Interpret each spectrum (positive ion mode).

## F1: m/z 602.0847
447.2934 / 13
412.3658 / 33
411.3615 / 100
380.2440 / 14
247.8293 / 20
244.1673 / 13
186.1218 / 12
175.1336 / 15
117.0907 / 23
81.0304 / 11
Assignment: By mass alone: 117.0907 C6H13O2+. It comes off at 9.0 min.

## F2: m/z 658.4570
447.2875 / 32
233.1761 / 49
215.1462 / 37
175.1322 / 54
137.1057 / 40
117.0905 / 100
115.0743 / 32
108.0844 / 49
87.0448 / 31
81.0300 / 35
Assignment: No confident match or formula. It comes off at 9.0 min.

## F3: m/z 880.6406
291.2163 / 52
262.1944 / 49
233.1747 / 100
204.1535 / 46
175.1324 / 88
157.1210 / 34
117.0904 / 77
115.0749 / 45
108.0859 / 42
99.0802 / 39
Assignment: By mass alone: 99.0802 C6H11O+. It comes off at 9.0 min.

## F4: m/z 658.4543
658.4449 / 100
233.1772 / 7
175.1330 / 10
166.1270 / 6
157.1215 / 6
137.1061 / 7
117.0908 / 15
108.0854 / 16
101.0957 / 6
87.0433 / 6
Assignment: By mass alone: 117.0908 C6H13O2+, 101.0957 C6H13O+, 87.0433 C4H7O2+. It comes off at 9.0 min.

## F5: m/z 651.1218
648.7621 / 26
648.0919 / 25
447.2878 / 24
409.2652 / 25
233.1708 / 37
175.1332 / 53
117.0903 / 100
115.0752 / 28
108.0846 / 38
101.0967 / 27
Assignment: By mass alone: 115.0752 C6H11O2+. It comes off at 9.0 min.

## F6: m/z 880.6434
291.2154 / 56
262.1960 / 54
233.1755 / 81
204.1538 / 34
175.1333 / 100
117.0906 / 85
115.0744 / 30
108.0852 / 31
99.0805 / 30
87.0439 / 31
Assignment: By mass alone: 99.0805 C6H11O+, 87.0439 C4H7O2+. It comes off at 9.0 min.

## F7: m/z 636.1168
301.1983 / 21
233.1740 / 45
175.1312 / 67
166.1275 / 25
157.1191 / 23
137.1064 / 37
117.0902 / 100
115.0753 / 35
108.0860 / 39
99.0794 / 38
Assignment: By mass alone: 137.1064 C8H13N2+, 115.0753 C6H11O2+. It comes off at 9.1 min.

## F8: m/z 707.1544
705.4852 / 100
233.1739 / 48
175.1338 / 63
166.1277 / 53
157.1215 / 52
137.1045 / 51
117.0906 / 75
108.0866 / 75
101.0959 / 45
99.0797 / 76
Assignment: By mass alone: 117.0906 C6H13O2+, 101.0959 C6H13O+. It comes off at 9.1 min.

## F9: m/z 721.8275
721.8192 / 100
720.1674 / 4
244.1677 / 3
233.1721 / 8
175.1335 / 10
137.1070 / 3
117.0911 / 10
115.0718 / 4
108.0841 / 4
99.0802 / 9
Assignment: By mass alone: 137.1070 C8H13N2+, 117.0911 C6H13O2+, 99.0802 C6H11O+. It comes off at 9.1 min.

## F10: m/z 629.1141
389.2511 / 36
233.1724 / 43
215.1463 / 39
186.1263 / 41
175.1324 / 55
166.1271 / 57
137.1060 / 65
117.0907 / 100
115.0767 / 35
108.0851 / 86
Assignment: By mass alone: 117.0907 C6H13O2+. It comes off at 9.1 min.

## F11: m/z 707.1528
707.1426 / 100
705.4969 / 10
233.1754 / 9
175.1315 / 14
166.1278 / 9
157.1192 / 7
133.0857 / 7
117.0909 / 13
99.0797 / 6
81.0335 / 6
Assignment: By mass alone: 133.0857 C6H13O3+, 117.0909 C6H13O2+, 81.0335 C5H5O+. It comes off at 9.1 min.

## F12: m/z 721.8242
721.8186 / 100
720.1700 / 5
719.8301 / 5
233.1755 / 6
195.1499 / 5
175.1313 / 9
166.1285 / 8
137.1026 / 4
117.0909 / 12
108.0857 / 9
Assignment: By mass alone: 117.0909 C6H13O2+. It comes off at 9.1 min.

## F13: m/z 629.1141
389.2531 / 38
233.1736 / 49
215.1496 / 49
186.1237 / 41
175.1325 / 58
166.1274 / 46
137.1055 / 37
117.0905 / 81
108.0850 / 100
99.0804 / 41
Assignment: By mass alone: 99.0804 C6H11O+. It comes off at 9.1 min.

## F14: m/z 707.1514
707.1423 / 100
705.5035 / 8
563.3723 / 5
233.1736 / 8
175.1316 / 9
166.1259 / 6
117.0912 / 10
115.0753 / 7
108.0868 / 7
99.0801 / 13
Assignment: By mass alone: 117.0912 C6H13O2+, 115.0753 C6H11O2+, 99.0801 C6H11O+. It comes off at 9.1 min.

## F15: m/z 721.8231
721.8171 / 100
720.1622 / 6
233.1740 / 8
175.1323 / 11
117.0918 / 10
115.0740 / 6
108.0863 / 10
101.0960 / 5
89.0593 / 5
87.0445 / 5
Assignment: By mass alone: 101.0960 C6H13O+, 89.0593 C4H9O2+, 87.0445 C4H7O2+. It comes off at 9.1 min.

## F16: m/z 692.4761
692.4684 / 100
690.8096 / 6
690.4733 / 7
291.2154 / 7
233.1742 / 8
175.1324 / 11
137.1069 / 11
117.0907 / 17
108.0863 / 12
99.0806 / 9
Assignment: By mass alone: 137.1069 C8H13N2+, 117.0907 C6H13O2+, 99.0806 C6H11O+. It comes off at 9.1 min.

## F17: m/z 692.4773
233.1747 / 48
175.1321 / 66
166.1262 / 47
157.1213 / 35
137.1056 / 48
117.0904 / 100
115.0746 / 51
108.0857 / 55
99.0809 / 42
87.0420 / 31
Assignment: By mass alone: 99.0809 C6H11O+. It comes off at 9.1 min.

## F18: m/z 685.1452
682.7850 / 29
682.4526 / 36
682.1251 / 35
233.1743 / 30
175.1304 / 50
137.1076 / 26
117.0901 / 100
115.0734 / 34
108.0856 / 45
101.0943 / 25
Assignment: By mass alone: 137.1076 C8H13N2+. It comes off at 9.1 min.

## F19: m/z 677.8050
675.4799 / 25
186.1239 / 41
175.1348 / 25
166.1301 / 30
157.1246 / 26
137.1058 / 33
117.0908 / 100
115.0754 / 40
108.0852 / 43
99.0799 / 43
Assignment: By mass alone: 117.0908 C6H13O2+, 115.0754 C6H11O2+. It comes off at 9.1 min.

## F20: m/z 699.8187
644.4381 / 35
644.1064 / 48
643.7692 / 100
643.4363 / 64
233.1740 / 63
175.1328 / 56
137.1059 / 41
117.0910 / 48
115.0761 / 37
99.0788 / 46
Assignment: By mass alone: 117.0910 C6H13O2+. It comes off at 9.1 min.

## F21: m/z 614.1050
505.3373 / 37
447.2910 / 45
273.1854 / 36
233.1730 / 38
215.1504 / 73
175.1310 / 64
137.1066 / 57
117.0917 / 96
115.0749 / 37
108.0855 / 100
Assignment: By mass alone: 137.1066 C8H13N2+. It comes off at 9.1 min.

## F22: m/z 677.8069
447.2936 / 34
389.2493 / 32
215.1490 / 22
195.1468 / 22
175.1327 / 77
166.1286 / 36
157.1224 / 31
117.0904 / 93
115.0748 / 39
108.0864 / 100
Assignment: By mass alone: 157.1224 C9H17O2+. It comes off at 9.1 min.

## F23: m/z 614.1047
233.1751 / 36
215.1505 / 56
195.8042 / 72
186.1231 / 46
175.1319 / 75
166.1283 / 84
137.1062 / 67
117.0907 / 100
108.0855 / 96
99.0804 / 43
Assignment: By mass alone: 117.0907 C6H13O2+, 99.0804 C6H11O+. It comes off at 9.2 min.

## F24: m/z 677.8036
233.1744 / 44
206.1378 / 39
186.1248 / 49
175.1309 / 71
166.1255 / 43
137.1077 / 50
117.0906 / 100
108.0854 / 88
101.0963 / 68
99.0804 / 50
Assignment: By mass alone: 137.1077 C8H13N2+, 117.0906 C6H13O2+, 101.0963 C6H13O+, 99.0804 C6H11O+. It comes off at 9.2 min.

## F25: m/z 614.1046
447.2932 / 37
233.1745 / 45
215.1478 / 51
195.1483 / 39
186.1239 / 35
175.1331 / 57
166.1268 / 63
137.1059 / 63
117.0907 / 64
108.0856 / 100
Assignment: By mass alone: 117.0907 C6H13O2+. It comes off at 9.2 min.

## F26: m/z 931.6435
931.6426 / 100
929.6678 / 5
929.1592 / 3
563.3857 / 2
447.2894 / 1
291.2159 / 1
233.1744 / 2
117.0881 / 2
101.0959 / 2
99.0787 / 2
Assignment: By mass alone: 101.0959 C6H13O+. It comes off at 9.2 min.

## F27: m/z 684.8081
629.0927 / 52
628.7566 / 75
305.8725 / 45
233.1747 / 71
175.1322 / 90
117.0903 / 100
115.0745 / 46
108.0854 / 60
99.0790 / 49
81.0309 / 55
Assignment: No annotation. It comes off at 9.2 min.

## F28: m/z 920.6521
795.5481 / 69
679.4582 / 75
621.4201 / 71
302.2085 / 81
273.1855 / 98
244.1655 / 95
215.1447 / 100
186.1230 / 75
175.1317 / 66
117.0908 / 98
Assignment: By mass alone: 117.0908 C6H13O2+. It comes off at 9.2 min.

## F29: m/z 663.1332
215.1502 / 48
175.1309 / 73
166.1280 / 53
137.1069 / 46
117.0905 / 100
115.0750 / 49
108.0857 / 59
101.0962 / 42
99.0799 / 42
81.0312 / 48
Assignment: By mass alone: 137.1069 C8H13N2+, 115.0750 C6H11O2+, 101.0962 C6H13O+. It comes off at 9.2 min.

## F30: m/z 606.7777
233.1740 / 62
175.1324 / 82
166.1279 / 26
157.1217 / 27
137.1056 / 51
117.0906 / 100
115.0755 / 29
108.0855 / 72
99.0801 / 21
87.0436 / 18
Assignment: By mass alone: 117.0906 C6H13O2+, 115.0755 C6H11O2+, 99.0801 C6H11O+, 87.0436 C4H7O2+. It comes off at 9.2 min.

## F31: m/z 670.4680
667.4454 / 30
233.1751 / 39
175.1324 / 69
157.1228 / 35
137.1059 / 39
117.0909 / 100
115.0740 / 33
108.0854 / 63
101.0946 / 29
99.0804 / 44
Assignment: By mass alone: 117.0909 C6H13O2+, 99.0804 C6H11O+. It comes off at 9.2 min.

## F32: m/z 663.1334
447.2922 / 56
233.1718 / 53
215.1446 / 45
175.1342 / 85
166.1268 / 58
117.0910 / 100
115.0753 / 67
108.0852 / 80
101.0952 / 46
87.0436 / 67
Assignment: By mass alone: 117.0910 C6H13O2+, 115.0753 C6H11O2+, 87.0436 C4H7O2+. It comes off at 9.2 min.

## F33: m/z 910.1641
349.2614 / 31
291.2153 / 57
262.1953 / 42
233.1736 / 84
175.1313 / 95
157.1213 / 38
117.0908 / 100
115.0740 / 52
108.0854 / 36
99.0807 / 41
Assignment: By mass alone: 117.0908 C6H13O2+, 99.0807 C6H11O+. It comes off at 9.2 min.

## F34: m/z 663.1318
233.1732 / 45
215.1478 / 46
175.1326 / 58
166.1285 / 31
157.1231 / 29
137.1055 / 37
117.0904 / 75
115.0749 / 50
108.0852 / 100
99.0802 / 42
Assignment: By mass alone: 99.0802 C6H11O+. It comes off at 9.2 min.
